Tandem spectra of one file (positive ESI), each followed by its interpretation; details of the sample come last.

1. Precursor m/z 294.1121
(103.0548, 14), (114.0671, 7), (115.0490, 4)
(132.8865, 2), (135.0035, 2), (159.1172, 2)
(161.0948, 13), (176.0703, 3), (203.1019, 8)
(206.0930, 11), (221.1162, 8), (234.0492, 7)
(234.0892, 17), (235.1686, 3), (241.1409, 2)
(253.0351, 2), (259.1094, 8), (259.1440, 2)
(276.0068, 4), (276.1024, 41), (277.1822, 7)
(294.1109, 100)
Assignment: Composition C18H16NO3+; not identified further. This scan alone may not settle the call. Observed at 0.4 min.

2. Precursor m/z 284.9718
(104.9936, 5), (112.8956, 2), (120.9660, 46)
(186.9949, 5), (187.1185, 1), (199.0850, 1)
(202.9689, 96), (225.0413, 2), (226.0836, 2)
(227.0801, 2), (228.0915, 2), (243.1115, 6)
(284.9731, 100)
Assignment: Likely inorganic or metal-containing ion. Estimated probability 0.80. Observed at 0.4 min.

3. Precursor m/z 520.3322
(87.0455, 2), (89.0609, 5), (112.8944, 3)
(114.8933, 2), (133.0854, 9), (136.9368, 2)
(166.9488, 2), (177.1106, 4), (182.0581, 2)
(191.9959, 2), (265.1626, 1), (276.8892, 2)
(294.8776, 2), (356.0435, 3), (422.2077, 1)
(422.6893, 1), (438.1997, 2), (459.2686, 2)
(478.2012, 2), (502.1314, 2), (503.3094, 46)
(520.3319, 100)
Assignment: Best ion formula, uncertain: C22H50NO12+. Observed at 0.4 min.

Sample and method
Method: positive mode
Run type: pooled QC
Title: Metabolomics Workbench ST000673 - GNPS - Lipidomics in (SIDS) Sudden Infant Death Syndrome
